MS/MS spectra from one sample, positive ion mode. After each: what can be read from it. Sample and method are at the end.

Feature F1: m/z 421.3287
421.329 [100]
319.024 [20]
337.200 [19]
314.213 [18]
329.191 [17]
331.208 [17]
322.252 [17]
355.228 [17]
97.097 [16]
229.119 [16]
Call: Ion formula C24H46NaO4+; adduct and structure open. Another ion of the same compound would help confirm this. It comes off at 7.0 min.

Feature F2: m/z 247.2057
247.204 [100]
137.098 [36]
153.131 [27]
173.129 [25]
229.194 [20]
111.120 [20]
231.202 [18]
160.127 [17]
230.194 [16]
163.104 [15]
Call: Ion formula C17H27O+; adduct and structure open. This scan alone may not settle the call. Some main peaks are unassigned, so the spectrum may be mixed. It comes off at 7.1 min.

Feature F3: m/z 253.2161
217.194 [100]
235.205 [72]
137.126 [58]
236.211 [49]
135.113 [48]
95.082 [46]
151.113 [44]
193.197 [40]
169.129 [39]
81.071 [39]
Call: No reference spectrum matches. Formula: undetermined. Mass differences fit H2O to 235.205, 2 H2O to 217.194. Low-mass fragments fit 151.113 C10H15O+, 81.071 C6H9+. It comes off at 7.1 min.

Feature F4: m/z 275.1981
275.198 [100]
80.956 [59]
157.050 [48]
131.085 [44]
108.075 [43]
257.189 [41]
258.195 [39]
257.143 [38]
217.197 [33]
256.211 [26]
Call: Ion formula C16H28NaO2+; adduct and structure open. Another ion of the same compound would help confirm this. It comes off at 7.1 min.

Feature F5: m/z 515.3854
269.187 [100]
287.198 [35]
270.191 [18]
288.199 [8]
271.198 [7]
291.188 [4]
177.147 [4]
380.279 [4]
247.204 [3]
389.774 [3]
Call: Best ion formula, uncertain: C34H52NaO2+. Another ion of the same compound would help confirm this. It comes off at 7.1 min.

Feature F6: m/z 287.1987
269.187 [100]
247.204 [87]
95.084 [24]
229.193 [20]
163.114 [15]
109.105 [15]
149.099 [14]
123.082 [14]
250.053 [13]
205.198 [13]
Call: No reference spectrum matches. Formula: undetermined. Mass differences fit H2O to 269.187. Low-mass fragments fit 123.082 C8H11O+. It comes off at 7.2 min.

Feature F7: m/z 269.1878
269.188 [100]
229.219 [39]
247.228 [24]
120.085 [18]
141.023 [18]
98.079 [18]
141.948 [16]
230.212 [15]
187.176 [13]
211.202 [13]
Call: Best ion formula, uncertain: C17H26NaO+. Another ion of the same compound would help confirm this. Some main peaks are unassigned, so the spectrum may be mixed. It comes off at 7.2 min.

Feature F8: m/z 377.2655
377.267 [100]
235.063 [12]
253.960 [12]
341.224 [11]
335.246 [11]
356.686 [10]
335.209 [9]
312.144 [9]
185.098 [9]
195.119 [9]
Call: Best ion formula, uncertain: C21H38NaO4+. Another ion of the same compound would help confirm this. It comes off at 7.2 min.

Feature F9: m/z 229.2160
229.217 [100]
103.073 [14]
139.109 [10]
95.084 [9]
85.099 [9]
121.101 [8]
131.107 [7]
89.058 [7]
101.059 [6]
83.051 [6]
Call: Ion formula C14H29O2+; adduct and structure open. It comes off at 7.2 min.

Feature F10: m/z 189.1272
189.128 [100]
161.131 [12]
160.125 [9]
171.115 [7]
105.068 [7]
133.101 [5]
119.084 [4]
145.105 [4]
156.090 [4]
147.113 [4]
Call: Ion formula C13H17O+; adduct and structure open. This scan alone may not settle the call. It comes off at 7.2 min.

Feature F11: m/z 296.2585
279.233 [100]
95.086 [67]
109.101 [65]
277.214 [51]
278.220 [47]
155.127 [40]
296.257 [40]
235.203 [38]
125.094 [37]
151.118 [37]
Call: Best ion formula, uncertain: C18H34NO2+. It comes off at 7.2 min.

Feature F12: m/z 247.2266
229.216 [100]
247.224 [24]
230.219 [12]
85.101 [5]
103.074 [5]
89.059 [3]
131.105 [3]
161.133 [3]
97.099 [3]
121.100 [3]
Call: Best ion formula, uncertain: C14H31O3+. It comes off at 7.3 min.
Fragment ions: 247.224: precursor; 229.216: C14H29O2+ (H2O lost); 103.074: C5H11O2+; 85.101: C6H13+

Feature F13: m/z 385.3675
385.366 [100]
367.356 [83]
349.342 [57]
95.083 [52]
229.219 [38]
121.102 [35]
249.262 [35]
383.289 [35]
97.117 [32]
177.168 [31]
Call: Best ion formula, uncertain: C24H49O3+. Some main peaks are unassigned, so the spectrum may be mixed. It comes off at 7.3 min.

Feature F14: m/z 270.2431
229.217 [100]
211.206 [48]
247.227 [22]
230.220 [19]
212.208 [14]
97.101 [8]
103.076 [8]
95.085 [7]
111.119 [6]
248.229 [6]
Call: Best ion formula, uncertain: C16H32NO2+. It comes off at 7.3 min.
Fragment ions: 229.217: C14H29O2+ (C2H3N lost); 211.206: C14H27O+ (C2H5NO lost); 103.076: C5H11O2+; 97.101: C7H13+; 95.085: C7H11+

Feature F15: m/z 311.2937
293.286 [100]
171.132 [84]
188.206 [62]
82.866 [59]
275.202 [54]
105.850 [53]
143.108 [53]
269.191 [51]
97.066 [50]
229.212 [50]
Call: Best ion formula, uncertain: C20H39O2+. Some main peaks are unassigned, so the spectrum may be mixed. It comes off at 7.3 min.

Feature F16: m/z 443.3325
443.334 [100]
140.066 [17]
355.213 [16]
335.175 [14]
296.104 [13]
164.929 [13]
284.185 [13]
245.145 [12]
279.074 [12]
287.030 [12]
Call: Best ion formula, uncertain: C23H48NaO6+. Another ion of the same compound would help confirm this. Some main peaks are unassigned, so the spectrum may be mixed. It comes off at 7.3 min.

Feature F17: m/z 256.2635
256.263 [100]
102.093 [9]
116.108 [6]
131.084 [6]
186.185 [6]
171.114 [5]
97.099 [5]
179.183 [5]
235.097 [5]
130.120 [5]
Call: Best ion formula, uncertain: C16H34NO+. The call may need more than this one scan. It comes off at 7.3 min.

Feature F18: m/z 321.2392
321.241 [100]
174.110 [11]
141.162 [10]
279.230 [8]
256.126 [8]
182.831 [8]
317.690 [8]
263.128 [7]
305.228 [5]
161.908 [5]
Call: Best ion formula, uncertain: C18H34NaO3+. Another ion of the same compound would help confirm this. It comes off at 7.4 min.

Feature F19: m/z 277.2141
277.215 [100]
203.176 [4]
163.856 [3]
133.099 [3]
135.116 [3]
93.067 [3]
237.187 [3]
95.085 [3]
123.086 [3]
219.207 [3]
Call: Ion formula C18H29O2+; adduct and structure open. This scan alone may not settle the call. It comes off at 7.4 min.

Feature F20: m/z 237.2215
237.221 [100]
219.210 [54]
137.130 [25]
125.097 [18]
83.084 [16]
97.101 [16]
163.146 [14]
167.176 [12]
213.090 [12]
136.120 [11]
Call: Ion formula C16H29O+; adduct and structure open. It comes off at 7.4 min.

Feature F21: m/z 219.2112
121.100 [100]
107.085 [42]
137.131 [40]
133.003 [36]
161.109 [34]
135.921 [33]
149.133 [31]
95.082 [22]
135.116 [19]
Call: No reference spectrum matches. Ranked ion formulas (unconfirmed): C16H27+ (score 0.63, explains 60%). Assuming C16H27+: fragment formulas: 149.133 C11H17+, 137.131 C10H17+, 135.116 C10H15+, 121.100 C9H13+, 107.085 C8H11+. It comes off at 7.4 min.

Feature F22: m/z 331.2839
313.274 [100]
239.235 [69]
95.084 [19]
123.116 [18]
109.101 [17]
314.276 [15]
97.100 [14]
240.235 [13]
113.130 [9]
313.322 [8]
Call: Likely formula C19H38O4 ([M+H]+, ion C19H39O4+). It comes off at 7.5 min.
Fragment ions: 313.274: C19H37O3+ (H2O lost); 239.235: C16H31O+ (C3H8O3 lost); 123.116: C9H15+; 109.101: C8H13+

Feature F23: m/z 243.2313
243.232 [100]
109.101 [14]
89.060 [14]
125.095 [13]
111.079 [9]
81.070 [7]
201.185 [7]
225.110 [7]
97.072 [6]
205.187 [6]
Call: Ion formula C15H31O2+; adduct and structure open. It comes off at 7.5 min.

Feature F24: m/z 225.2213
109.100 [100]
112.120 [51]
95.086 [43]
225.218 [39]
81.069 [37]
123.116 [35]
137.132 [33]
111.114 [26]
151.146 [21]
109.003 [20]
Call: Likely formula C15H28O ([M+H]+, ion C15H29O+). It comes off at 7.5 min.
Fragment ions: 137.132: C10H17+ (C5H12O lost); 123.116: C9H15+; 109.100: C8H13+; 95.086: C7H11+; 81.069: C6H9+

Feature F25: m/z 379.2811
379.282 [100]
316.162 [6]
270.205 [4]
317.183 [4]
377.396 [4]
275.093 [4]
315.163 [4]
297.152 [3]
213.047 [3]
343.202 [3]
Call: Best ion formula, uncertain: C21H40NaO4+. Another ion of the same compound would help confirm this. It comes off at 7.5 min.

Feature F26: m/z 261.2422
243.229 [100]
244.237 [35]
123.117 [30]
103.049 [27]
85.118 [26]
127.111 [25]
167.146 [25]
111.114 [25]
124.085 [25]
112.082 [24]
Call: Best ion formula, uncertain: C15H33O3+. Another ion of the same compound would help confirm this. Some main peaks are unassigned, so the spectrum may be mixed. It comes off at 7.5 min.

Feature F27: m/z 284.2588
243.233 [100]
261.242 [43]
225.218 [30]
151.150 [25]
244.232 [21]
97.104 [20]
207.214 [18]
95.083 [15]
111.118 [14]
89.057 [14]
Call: Best ion formula, uncertain: C17H34NO2+. Some main peaks are unassigned, so the spectrum may be mixed. It comes off at 7.5 min.

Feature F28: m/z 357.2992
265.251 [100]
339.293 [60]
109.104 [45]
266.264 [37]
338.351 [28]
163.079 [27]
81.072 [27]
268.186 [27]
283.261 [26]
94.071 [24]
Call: Best ion formula, uncertain: C21H41O4+. Some main peaks are unassigned, so the spectrum may be mixed. It comes off at 7.5 min.

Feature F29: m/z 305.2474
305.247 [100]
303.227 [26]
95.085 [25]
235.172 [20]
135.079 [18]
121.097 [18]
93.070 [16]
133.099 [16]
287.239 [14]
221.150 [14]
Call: Best ion formula, uncertain: C20H33O2+. Some main peaks are unassigned, so the spectrum may be mixed. It comes off at 7.5 min.

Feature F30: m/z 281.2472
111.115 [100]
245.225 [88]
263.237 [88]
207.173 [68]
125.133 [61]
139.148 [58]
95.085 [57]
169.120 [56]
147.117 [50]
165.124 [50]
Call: Ion formula C18H33O2+; adduct and structure open. Some main peaks are unassigned, so the spectrum may be mixed. It comes off at 7.6 min.

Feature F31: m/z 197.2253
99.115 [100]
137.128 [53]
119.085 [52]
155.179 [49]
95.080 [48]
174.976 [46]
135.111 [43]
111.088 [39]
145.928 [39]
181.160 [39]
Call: Ion formula C14H29+; adduct and structure open. This scan alone may not settle the call. Some main peaks are unassigned, so the spectrum may be mixed. It comes off at 7.6 min.

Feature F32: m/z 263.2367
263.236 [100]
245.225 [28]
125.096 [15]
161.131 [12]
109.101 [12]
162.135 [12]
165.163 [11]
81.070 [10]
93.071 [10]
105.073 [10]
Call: Ion formula C18H31O+; adduct and structure open. It comes off at 7.6 min.

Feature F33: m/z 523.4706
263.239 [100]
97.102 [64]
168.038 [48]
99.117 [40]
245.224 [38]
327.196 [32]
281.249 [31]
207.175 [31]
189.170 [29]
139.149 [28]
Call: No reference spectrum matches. Formula: undetermined. Low-mass fragments fit 139.149 C10H19+, 99.117 C7H15+, 97.102 C7H13+. It comes off at 7.6 min.

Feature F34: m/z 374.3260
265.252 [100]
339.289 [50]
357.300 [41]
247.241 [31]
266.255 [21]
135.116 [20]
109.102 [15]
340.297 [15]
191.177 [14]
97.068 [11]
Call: Probably MG 18:1, C21H40O4, as [M+NH4]+. It comes off at 7.6 min.
Fragment ions: 357.300: C21H41O4+ (NH3 lost); 339.289: C21H39O3+ (H2O + NH3 lost); 265.252: C18H33O+; 247.241: C18H31+; 135.116: C10H15+; 109.102: C8H13+

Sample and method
Study organism: Homo sapiens
MS platform: maXis
Preparation in this study: Products extracted in 50:50 ethanol/water, dried, resuspended with internal standards (fluconazole, amitriptyline); UPLC C18 column, maXis Q-TOF, positive ESI, data-dependent MS/MS, m/z 80-2000.
This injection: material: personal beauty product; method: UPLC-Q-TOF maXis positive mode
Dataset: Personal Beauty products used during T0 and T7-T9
